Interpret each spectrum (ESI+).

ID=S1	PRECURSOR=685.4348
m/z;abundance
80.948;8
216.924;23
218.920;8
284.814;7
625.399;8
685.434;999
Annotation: The ion is C42H63NaO4P+. This ion alone may not settle the call. tR 10.8 min.

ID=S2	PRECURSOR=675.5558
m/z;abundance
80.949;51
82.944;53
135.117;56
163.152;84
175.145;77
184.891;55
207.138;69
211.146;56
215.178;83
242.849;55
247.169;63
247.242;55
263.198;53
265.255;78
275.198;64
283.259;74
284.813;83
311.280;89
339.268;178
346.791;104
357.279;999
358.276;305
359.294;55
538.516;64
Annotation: C42H75O6+; most likely C42H74O6 as [M+H]+. No structure assigned. Class: Steroids and steroid derivatives. A better scan would help confirm this. tR 9.6 min.
Structure candidates for C42H74O6 [M+H]+, most likely first: CCCCCCC(O)CCCCCCCCCCC(=O)OC1CCC2(C)C(CCC3C2CC(O)C2(C)C(C(C)CCC(=O)O)CCC32)C1 (in silico): 7%; CCCCCCC(O)CCCCCCCCCCC(=O)OC1CCC2(C)C(C1)CC(O)C1C2CCC2(C)C(C(C)CCC(=O)O)CCC12 (in silico): 5%; none of these: 88%
Peak formulas, by exact mass: 135.117 C10H15+; 207.138 C13H19O2+; 211.146 C16H19+; 215.178 C16H23+; 247.169 C16H23O2+; 247.242 C18H31+; 263.198 C17H27O2+; 275.198 C18H27O2+; 339.268 C24H35O+; 357.279 C24H37O2+; 359.294 C24H39O2+

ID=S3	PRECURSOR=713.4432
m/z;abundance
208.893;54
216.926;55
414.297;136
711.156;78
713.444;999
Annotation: Best ion formula, uncertain: C36H66NaO12+. This ion alone may not settle the call. tR 9.9 min.

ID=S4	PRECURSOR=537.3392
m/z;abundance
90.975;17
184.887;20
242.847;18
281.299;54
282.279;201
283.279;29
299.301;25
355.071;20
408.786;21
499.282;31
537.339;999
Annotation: Best ion formula, uncertain: C28H50NaO8+. This ion alone may not settle the call. tR 9.9 min.

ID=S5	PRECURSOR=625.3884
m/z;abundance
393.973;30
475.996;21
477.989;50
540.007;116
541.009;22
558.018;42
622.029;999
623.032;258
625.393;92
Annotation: Best ion formula, uncertain: C32H58NaO10+. This ion alone may not settle the call. Some main peaks are unassigned, so the spectrum may be mixed. tR 9.3 min.

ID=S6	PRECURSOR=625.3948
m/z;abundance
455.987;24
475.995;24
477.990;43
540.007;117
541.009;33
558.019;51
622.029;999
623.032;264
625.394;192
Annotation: The ion is C32H58NaO10+. This ion alone may not settle the call. Some main peaks are unassigned, so the spectrum may be mixed. tR 9.9 min.

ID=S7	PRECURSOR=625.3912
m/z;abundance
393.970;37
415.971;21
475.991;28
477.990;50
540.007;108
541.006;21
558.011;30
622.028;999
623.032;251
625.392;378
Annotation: The ion is C32H58NaO10+. This ion alone may not settle the call. Some main peaks are unassigned, so the spectrum may be mixed. tR 10.4 min.

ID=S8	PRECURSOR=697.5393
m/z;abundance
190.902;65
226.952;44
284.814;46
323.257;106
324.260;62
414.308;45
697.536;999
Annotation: C42H74NaO6+; most likely C42H74O6 as [M+Na]+. No structure assigned. Class: Steroids and steroid derivatives. A better scan would help confirm this. tR 9.6 min.
Structure candidates for C42H74O6 [M+Na]+, most likely first: CCCCCCC(O)CCCCCCCCCCC(=O)OC1CCC2(C)C(CCC3C2CC(O)C2(C)C(C(C)CCC(=O)O)CCC32)C1 (in silico): 10%; CCCCCCC(O)CCCCCCCCCCC(=O)OC1CCC2(C)C(C1)CC(O)C1C2CCC2(C)C(C(C)CCC(=O)O)CCC12 (in silico): 3%; none of these: 87%

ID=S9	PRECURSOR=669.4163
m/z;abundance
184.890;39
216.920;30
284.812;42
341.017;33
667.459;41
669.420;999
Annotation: The ion is C34H62NaO11+. This ion alone may not settle the call. tR 9.4 min.

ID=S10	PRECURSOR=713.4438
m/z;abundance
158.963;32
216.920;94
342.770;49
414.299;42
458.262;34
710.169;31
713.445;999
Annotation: Best ion formula, uncertain: C36H66NaO12+. This ion alone may not settle the call. tR 10.3 min.

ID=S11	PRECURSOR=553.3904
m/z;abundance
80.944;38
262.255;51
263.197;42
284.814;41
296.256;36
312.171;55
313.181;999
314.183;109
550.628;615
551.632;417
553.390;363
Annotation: Best ion formula, uncertain: C30H58NaO5S+. tR 9.8 min.

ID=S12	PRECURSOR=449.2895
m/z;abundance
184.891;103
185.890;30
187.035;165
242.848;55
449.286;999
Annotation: The ion is C24H42NaO6+. This ion alone may not settle the call. tR 9.8 min.

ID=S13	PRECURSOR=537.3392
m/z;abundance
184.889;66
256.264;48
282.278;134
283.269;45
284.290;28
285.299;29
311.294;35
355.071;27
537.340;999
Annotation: The ion is C28H50NaO8+. This ion alone may not settle the call. tR 9.3 min.

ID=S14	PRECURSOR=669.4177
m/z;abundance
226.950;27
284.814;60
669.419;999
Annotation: The ion is C34H62NaO11+. This ion alone may not settle the call. tR 9.9 min.

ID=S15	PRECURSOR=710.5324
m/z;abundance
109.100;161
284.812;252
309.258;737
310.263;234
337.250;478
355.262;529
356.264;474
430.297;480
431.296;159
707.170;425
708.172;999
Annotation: The ion is C44H72NO6+. A better scan would help confirm this. tR 9.6 min.

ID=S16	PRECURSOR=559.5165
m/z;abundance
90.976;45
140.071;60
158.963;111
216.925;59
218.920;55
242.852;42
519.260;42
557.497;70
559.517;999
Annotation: Likely inorganic or metal-containing ion. A better scan would help confirm this. tR 10.7 min.

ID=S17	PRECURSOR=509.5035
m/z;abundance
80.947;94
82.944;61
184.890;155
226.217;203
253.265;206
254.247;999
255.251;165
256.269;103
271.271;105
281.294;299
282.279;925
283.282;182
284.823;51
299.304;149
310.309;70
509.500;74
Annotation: [M+H]+ of C32H64N2O2; probably N-[2-(tetradecanoylamino)ethyl]hexadecanamide, CCCCCCCCCCCCCCCC(=O)NCCNC(=O)CCCCCCCCCCCCC or a near isomer. tR 10.5 min.
Structure candidates for C32H64N2O2 [M+H]+, most likely first: N-[2-(tetradecanoylamino)ethyl]hexadecanamide, CCCCCCCCCCCCCCCC(=O)NCCNC(=O)CCCCCCCCCCCCC: 72%; none of these: 28%
Peak formulas, by exact mass: 226.217 C14H28NO+; 254.247 C16H32NO+; 271.271 C16H35N2O+; 281.294 C18H37N2+; 282.279 C18H36NO+; 299.304 C18H39N2O+; 310.309 C20H40NO+; 509.500 precursor

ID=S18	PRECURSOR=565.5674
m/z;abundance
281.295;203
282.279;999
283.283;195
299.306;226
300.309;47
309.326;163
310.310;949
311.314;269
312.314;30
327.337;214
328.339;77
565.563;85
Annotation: [M+H]+ of C36H72N2O2; probably N-[2-(hexadecanoylamino)ethyl]octadecanamide, CCCCCCCCCCCCCCCCCC(=O)NCCNC(=O)CCCCCCCCCCCCCCC or a near isomer. Class: Fatty Acyls. tR 9.5 min.
Structure candidates for C36H72N2O2 [M+H]+, most likely first: N-[2-(hexadecanoylamino)ethyl]octadecanamide, CCCCCCCCCCCCCCCCCC(=O)NCCNC(=O)CCCCCCCCCCCCCCC: 73%; none of these: 27%
Peak formulas, by exact mass: 281.295 C18H37N2+; 282.279 C18H36NO+; 299.306 C18H39N2O+; 309.326 C20H41N2+; 310.310 C20H40NO+; 327.337 C20H43N2O+; 565.563 precursor

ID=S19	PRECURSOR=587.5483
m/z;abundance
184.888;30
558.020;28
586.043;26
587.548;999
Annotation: The ion is C36H72N2NaO2+. This ion alone may not settle the call. tR 9.4 min.

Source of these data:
Source: Homo sapiens
Acquired on: maXis
Preparation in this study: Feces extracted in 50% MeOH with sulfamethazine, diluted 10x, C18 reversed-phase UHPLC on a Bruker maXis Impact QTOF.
Treatment: with buffer
Method: C18 RP-UHPLC, Bruker maXis Impact
Extract: 50% methanol
Clinical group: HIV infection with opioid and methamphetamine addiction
Material: feces
Study: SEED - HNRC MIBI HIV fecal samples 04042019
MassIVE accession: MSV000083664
